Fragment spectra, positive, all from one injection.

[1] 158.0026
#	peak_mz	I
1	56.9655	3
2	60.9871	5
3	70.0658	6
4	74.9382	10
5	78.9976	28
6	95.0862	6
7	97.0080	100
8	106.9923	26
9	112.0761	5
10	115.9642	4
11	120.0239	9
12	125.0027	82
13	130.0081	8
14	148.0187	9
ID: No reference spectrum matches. No formula scored well. Retention time: 685 s.

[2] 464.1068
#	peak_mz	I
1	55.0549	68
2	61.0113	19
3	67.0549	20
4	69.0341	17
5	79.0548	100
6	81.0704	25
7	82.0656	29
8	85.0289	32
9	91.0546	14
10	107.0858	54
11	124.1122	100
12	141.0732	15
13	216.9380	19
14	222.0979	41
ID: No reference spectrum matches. Tentative formulas, best first: C22H23N3NaO3S2+, score 0.13. By mass alone: 124.1122 C8H14N+, 107.0858 C8H11+, 91.0546 C7H7+, 85.0289 C4H5O2+, 82.0656 C5H8N+, 81.0704 C6H9+, 79.0548 C6H7+, 69.0341 C4H5O+, 67.0549 C5H7+, 55.0549 C4H7+. Retention time: 579 s.

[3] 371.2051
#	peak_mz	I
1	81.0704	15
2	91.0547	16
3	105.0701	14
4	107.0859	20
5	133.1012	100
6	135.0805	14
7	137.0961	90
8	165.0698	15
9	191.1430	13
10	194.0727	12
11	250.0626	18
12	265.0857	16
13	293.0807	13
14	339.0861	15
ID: Best ion formula, uncertain: C19H31O7+. (p = 0.89). Retention time: 535 s.
Assigned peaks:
- 194.0727: C14H10O+•
- 191.1430: C13H19O+
- 165.0698: C13H9+
- 137.0961: C9H13O+
- 135.0805: C9H11O+
- 133.1012: C10H13+
- 107.0859: C8H11+
- 105.0701: C8H9+
- 91.0547: C7H7+
- 81.0704: C6H9+

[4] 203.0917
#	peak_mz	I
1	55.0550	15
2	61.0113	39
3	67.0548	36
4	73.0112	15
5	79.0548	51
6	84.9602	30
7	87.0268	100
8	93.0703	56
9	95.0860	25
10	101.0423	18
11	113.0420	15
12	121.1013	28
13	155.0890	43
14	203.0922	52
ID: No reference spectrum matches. Tentative formulas, best first: C10H19S2+, score 0.55. Assuming C10H19S2+: main product ions: 155.0890 C9H15S+, 121.1013 C9H13+, 113.0420 C6H9S+, 101.0423 C5H9S+, 95.0860 C7H11+, 93.0703 C7H9+, 87.0268 C4H7S+, 79.0548 C6H7+, 73.0112 C3H5S+, 67.0548 C5H7+, 61.0113 C2H5S+, 55.0550 C4H7+. Neutral losses: CH4S to 155.0890. Retention time: 635 s.

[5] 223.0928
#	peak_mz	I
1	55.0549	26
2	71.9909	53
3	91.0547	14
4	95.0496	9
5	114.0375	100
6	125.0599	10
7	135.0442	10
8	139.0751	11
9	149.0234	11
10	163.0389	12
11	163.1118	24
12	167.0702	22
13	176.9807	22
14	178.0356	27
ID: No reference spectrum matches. Tentative formulas, best first: C8H19N2OS2+, score 0.21. Neutral losses: C2H7N to 178.0356. By mass alone: 125.0599 C7H9O2+, 95.0496 C6H7O+, 55.0549 C4H7+. Retention time: 535 s.

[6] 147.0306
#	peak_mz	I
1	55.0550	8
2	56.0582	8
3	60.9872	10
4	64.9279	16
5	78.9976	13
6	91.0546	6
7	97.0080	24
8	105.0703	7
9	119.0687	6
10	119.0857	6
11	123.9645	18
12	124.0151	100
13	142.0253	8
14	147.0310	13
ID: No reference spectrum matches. No formula scored well. By mass alone: 55.0550 C4H7+. Retention time: 581 s.

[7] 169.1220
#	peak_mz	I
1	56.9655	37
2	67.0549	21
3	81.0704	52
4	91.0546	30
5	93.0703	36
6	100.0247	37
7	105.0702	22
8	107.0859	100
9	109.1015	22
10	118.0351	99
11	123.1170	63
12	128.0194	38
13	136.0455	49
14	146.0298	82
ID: Likely formula C10H16O2 ([M+H]+, ion C10H17O2+). Some main peaks are unassigned, so the spectrum may be mixed. Retention time: 588 s.

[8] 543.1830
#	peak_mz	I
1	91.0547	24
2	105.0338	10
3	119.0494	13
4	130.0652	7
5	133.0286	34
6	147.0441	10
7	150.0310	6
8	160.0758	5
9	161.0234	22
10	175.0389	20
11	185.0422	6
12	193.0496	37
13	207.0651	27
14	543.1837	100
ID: Best ion formula, uncertain: C26H32NaO11+. (p = 0.59). Retention time: 520 s.
Assigned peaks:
- 543.1837: precursor
- 207.0651: C11H11O4+
- 193.0496: C10H9O4+
- 185.0422: C6H10NaO5+
- 175.0389: C10H7O3+
- 161.0234: C9H5O3+
- 150.0310: C8H6O3+•
- 147.0441: C9H7O2+
- 133.0286: C8H5O2+
- 119.0494: C8H7O+
- 105.0338: C7H5O+
- 91.0547: C7H7+

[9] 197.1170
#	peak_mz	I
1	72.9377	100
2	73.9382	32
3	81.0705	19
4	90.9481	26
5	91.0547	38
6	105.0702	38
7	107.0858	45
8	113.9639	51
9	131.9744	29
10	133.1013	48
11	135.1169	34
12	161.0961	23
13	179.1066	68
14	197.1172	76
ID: Likely formula C11H16O3 ([M+H]+, ion C11H17O3+). (p = 0.94). Retention time: 665 s.
Assigned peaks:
- 197.1172: precursor
- 179.1066: C11H15O2+
- 161.0961: C11H13O+
- 135.1169: C10H15+
- 133.1013: C10H13+
- 107.0858: C8H11+
- 105.0702: C8H9+
- 91.0547: C7H7+
- 81.0705: C6H9+
Possible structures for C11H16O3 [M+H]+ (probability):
- Loliolide, CC1(C)CC(O)CC2(C)OC(=O)C=C12 (0.21)
- 2-hydroxy-8-methyl-10-oxatricyclo[5.4.0.04,8]undecan-9-one, CC12C(=O)OCC3C(O)CC1CCC32 (0.08)
- 8-hydroxy-5,5-dimethyl-4-oxatricyclo[5.2.1.02,6]decan-3-one, CC1(C)OC(=O)C2C3CC(O)C(C3)C21 (0.07)
- 1-hydroxy-8-methyl-4-oxatricyclo[4.3.1.13,8]undecan-5-one, CC12CC3CC(O)(CC(C1)C(=O)O3)C2 (0.03)
- other (0.61)

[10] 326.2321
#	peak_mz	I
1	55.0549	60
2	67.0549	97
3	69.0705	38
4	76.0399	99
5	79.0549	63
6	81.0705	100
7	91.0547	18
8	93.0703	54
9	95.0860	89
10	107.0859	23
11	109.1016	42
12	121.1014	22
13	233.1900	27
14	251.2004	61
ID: Tentatively the lipid FA 16:2;O amide of glycine (C18H31NO4, [M+H]+). (p = 0.68). Retention time: 544 s.
Assigned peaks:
- 251.2004: C16H27O2+
- 233.1900: C16H25O+
- 121.1014: C9H13+
- 109.1016: C8H13+
- 107.0859: C8H11+
- 95.0860: C7H11+
- 93.0703: C7H9+
- 91.0547: C7H7+
- 81.0705: C6H9+
- 79.0549: C6H7+
- 76.0399: C2H6NO2+
- 69.0705: C5H9+
- 67.0549: C5H7+
- 55.0549: C4H7+

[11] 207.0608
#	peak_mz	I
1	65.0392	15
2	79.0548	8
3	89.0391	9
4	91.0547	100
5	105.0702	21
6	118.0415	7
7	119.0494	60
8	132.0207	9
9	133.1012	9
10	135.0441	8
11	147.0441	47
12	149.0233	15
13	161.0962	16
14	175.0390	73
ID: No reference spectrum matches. No formula scored well. By mass alone: 105.0702 C8H9+, 91.0547 C7H7+, 89.0391 C7H5+, 79.0548 C6H7+, 65.0392 C5H5+. Retention time: 615 s.

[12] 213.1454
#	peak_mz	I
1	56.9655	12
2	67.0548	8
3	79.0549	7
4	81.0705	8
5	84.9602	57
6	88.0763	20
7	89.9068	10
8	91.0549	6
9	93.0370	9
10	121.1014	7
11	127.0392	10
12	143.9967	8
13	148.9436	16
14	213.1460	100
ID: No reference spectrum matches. No formula scored well. Retention time: 688 s.

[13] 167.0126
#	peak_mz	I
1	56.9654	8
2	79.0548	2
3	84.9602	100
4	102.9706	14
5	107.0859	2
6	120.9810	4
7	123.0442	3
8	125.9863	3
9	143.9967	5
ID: Probably not a sample metabolite as such: calcium adduct ion, CaC5H7N2O2+. (p = 0.76). Retention time: 531 s.

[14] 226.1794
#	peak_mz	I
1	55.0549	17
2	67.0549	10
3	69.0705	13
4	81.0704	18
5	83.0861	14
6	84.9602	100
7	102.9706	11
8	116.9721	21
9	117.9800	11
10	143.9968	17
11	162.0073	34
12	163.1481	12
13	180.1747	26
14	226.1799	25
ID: Best ion formula, uncertain: C13H24NO2+. Some main peaks are unassigned, so the spectrum may be mixed. Retention time: 670 s.

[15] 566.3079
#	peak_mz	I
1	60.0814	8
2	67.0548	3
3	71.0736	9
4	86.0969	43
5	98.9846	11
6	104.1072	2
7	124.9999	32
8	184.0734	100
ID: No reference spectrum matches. Tentative formulas, best first: C26H49NO10P+, score 0.53; C31H45NNaO7+, score 0.33. Assuming C26H49NO10P+: main product ions: 184.0734 C5H15NO4P+, 124.9999 C2H6O4P+, 98.9846 H4O4P+, 86.0969 C5H12N+, 60.0814 C3H10N+. Retention time: 636 s.

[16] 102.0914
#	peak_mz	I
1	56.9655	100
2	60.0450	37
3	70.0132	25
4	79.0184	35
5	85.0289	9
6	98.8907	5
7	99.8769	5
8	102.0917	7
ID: Best ion formula, uncertain: C5H12NO+. The call may need more than this one scan. Some main peaks are unassigned, so the spectrum may be mixed. Retention time: 703 s.

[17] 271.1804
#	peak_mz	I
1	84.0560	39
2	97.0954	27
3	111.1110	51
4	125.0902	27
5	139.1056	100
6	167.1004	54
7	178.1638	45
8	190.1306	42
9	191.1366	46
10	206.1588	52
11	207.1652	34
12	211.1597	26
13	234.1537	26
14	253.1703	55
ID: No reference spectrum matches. No formula scored well. Neutral losses: H2O to 253.1703, C2H4O2 to 211.1597, CH2O2 + H2O to 207.1652. Retention time: 614 s.

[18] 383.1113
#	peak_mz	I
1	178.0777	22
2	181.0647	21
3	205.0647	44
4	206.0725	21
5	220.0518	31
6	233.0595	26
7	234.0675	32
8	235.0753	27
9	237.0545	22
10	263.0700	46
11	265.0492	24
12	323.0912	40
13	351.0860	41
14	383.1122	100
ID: Likely formula C21H18O7 ([M+H]+, ion C21H19O7+). (p = 0.75). Retention time: 532 s.
Assigned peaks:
- 383.1122: precursor
- 351.0860: C20H15O6+
- 323.0912: C19H15O5+
- 265.0492: C16H9O4+
- 263.0700: C17H11O3+
- 237.0545: C15H9O3+
- 235.0753: C16H11O2+
- 234.0675: C16H10O2+•
- 233.0595: C16H9O2+
- 220.0518: C15H8O2+•
- 206.0725: C15H10O+•
- 205.0647: C15H9O+
- 181.0647: C13H9O+
- 178.0777: C14H10+•

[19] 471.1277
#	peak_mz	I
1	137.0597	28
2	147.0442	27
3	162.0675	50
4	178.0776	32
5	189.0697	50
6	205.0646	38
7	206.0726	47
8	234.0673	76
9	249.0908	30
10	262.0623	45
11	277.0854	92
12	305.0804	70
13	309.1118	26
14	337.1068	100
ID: Likely formula C24H22O10 ([M+H]+, ion C24H23O10+). (p = 0.84). Retention time: 592 s.
Assigned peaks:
- 337.1068: C20H17O5+
- 309.1118: C19H17O4+
- 262.0623: C17H10O3+•
- 249.0908: C17H13O2+
- 234.0673: C16H10O2+•
- 206.0726: C15H10O+•
- 205.0646: C15H9O+
- 189.0697: C15H9+
- 178.0776: C14H10+•
- 162.0675: C10H10O2+•
- 147.0442: C9H7O2+
- 137.0597: C8H9O2+

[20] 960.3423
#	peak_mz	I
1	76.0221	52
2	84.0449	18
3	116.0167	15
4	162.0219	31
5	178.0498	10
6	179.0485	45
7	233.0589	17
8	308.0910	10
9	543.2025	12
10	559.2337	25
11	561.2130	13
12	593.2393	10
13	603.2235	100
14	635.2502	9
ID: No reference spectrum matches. No formula scored well. By mass alone: 84.0449 C4H6NO+. Retention time: 669 s.

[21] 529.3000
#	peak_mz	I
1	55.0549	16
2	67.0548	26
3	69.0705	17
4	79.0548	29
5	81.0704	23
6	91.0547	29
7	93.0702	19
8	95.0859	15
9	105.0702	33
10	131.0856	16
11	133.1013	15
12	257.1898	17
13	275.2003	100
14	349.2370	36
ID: Likely formula C27H44O10 ([M+H]+, ion C27H45O10+). Likely class: Fatty Acyls. (p = 0.79). Retention time: 697 s.
Assigned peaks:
- 349.2370: C21H33O4+
- 275.2003: C18H27O2+
- 257.1898: C18H25O+
- 133.1013: C10H13+
- 131.0856: C10H11+
- 105.0702: C8H9+
- 95.0859: C7H11+
- 93.0702: C7H9+
- 91.0547: C7H7+
- 81.0704: C6H9+
- 79.0548: C6H7+
- 69.0705: C5H9+
- 67.0548: C5H7+
- 55.0549: C4H7+

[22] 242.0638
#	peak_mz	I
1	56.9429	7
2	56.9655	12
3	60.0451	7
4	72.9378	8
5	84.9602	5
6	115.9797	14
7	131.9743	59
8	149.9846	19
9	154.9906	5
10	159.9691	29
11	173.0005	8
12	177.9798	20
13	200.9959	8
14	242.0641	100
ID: Composition C9H17NNaOS2+; not identified further. Another ion of the same compound would help confirm this. Some main peaks are unassigned, so the spectrum may be mixed. Retention time: 700 s.

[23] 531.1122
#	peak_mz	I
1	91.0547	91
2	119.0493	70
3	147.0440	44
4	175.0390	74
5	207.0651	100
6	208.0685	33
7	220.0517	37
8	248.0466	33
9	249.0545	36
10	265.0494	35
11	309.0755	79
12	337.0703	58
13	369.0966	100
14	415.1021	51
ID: Best ion formula, uncertain: C25H23O13+. (p = 0.63). Retention time: 533 s.
Assigned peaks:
- 415.1021: C21H19O9+
- 369.0966: C20H17O7+
- 337.0703: C19H13O6+
- 309.0755: C18H13O5+
- 265.0494: C16H9O4+
- 249.0545: C16H9O3+
- 220.0517: C15H8O2+•
- 207.0651: C11H11O4+
- 175.0390: C10H7O3+
- 147.0440: C9H7O2+
- 119.0493: C8H7O+
- 91.0547: C7H7+

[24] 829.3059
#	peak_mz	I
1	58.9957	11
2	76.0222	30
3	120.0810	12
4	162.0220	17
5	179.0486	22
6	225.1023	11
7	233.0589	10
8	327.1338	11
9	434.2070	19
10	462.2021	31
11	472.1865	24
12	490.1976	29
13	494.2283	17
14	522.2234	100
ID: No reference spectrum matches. No formula scored well. By mass alone: 120.0810 C8H10N+. Retention time: 599 s.

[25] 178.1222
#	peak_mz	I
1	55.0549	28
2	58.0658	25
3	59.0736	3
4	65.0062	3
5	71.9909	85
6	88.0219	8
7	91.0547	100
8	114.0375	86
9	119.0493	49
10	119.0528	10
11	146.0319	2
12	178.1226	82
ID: Likely formula C11H16NO ([M]+, ion C11H16NO+). (p = 0.85). Retention time: 608 s.
Assigned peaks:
- 178.1226: precursor
- 119.0493: C8H7O+
- 91.0547: C7H7+
- 58.0658: C3H8N+
- 55.0549: C4H7+
Possible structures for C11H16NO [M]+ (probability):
- trimethyl(phenacyl)azanium, C[N+](C)(C)CC(=O)c1ccccc1 (0.24)
- trimethyl-(2-oxo-1-phenylethyl)azanium, C[N+](C)(C)C(C=O)c1ccccc1 (0.06)
- other (0.70)

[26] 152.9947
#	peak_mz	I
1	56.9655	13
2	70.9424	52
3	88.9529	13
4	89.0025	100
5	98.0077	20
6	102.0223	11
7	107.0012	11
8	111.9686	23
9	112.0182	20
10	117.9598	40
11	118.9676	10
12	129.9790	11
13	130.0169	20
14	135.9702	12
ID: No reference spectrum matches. No formula scored well. Retention time: 668 s.

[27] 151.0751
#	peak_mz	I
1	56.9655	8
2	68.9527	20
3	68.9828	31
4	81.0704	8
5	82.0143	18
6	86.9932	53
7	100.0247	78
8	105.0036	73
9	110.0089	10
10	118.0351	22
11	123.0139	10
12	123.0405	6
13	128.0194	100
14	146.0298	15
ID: Best ion formula, uncertain: C9H11O2+. Some main peaks are unassigned, so the spectrum may be mixed. Retention time: 562 s.

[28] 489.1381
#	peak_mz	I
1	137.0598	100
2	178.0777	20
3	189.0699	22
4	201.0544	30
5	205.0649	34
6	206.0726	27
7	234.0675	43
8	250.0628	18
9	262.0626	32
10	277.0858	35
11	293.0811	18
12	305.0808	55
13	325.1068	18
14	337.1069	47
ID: [M+H]+ of C24H24O11; a weak lead is COc1cc(C2Oc3c(OC)cc(C=CC(=O)OC(CC(=O)O)C(=O)O)cc3C2CO)ccc1O or something close to it. Likely class: 2-arylbenzofuran flavonoids. (p = 0.52). Retention time: 590 s.
Assigned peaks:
- 337.1069: C20H17O5+
- 325.1068: C19H17O5+
- 305.0808: C19H13O4+
- 293.0811: C18H13O4+
- 277.0858: C18H13O3+
- 262.0626: C17H10O3+•
- 250.0628: C16H10O3+•
- 234.0675: C16H10O2+•
- 206.0726: C15H10O+•
- 205.0649: C15H9O+
- 201.0544: C12H9O3+
- 189.0699: C15H9+
- 178.0777: C14H10+•
- 137.0598: C8H9O2+
Possible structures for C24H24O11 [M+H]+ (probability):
- COc1cc(C2Oc3c(OC)cc(C=CC(=O)OC(CC(=O)O)C(=O)O)cc3C2CO)ccc1O (0.41)
- other (0.59)

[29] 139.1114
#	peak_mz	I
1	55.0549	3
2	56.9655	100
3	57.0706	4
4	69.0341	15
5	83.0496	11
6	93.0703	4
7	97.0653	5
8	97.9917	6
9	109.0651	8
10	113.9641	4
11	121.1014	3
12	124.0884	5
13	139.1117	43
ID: Likely formula C9H14O ([M+H]+, ion C9H15O+). Some main peaks are unassigned, so the spectrum may be mixed. Retention time: 701 s.

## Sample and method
Sample origin: Arabidopsis thaliana
Mass spectrometer: Q Exactive
Sample metadata: time: 1 h after wounding; method: C18 reverse phase, positive ESI, Q Exactive; genotype: sulfotransferase 2a mutant; setting: ambient light; extract: methanol-water (1:1); treatment: wounding; material: leaves
Title: Athaliana WT mutant 0-6h positive mode
